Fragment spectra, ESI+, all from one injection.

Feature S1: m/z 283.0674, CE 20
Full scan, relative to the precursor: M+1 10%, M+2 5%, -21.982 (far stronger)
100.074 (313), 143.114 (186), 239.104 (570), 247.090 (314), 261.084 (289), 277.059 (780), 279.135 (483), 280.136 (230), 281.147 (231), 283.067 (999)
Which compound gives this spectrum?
Precursor loses HCl to 247.090. No formula scored well. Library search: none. tR 7.6 min.

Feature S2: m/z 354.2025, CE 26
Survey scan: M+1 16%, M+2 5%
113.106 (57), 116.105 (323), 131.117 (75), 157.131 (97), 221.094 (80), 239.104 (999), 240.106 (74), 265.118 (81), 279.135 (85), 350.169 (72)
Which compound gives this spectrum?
Low-mass fragments fit 113.106 C6H13N2+. Formula candidates: C14H32N3O5S+ (score 0.31, explains 71%). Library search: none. tR 7.7 min.

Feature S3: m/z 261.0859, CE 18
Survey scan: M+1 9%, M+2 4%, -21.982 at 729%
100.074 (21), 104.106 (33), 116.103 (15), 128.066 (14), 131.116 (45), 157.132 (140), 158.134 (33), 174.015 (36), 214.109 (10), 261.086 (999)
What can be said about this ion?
Likely 4-(2-Hydroxyethyl)-1-piperazineethanesulfonic acid, O=S(=O)(O)CCN1CCN(CCO)CC1 (C8H18N2O4S, [M+Na]+). Likely class: Diazinanes. This ion alone may not settle the call. tR 7.6 min.

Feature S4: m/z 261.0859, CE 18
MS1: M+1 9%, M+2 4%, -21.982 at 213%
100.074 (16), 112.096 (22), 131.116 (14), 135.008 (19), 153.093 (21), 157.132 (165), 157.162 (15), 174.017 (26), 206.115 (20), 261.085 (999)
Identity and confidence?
Tentatively 4-(2-Hydroxyethyl)-1-piperazineethanesulfonic acid, O=S(=O)(O)CCN1CCN(CCO)CC1 (C8H18N2O4S, [M+Na]+). Likely class: Diazinanes. tR 7.8 min.
Possible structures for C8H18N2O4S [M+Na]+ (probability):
- 4-(2-Hydroxyethyl)-1-piperazineethanesulfonic acid, O=S(=O)(O)CCN1CCN(CCO)CC1: 0.58
- something else: 0.42

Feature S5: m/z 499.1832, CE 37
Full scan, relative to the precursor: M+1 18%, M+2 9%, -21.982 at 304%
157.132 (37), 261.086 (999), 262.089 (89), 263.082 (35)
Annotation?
Tentative composition C16H36N4NaO8S2+. tR 7.6 min.

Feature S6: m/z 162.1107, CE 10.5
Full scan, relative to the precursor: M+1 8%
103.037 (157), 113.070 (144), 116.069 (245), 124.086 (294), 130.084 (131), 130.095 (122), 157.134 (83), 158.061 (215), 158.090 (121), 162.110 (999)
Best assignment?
Precursor loses CH4O to 130.084, C2H6O to 116.069, C3H9N to 103.037. Tentative composition C7H16NO3+. The call may need more than this one scan. tR 7.7 min.

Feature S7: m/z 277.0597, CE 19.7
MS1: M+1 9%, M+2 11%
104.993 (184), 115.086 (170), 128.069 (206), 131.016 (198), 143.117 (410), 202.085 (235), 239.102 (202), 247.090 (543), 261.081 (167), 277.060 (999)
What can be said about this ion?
The ion is C8H18KN2O4S+. This ion alone may not settle the call. tR 7.6 min.

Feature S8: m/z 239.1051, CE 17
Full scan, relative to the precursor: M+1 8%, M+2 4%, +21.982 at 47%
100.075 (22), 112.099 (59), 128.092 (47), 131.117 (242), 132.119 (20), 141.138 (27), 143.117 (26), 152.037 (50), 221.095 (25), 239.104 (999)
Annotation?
Precursor loses H2O to 221.095. Likely 4-(2-Hydroxyethyl)-1-piperazineethanesulfonic acid, O=S(=O)(O)CCN1CCN(CCO)CC1 or a close isomer (C8H18N2O4S, [M+H]+). Likely class: Diazinanes. tR 7.8 min.
Possible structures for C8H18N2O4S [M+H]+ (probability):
- 4-(2-Hydroxyethyl)-1-piperazineethanesulfonic acid, O=S(=O)(O)CCN1CCN(CCO)CC1: 0.43
- something else: 0.57

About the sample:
Organism: Homo sapiens
Mass spectrometer: Agilent 6550 QTOF
Method: HILIC positive mode
Material: follicular fluid
Sample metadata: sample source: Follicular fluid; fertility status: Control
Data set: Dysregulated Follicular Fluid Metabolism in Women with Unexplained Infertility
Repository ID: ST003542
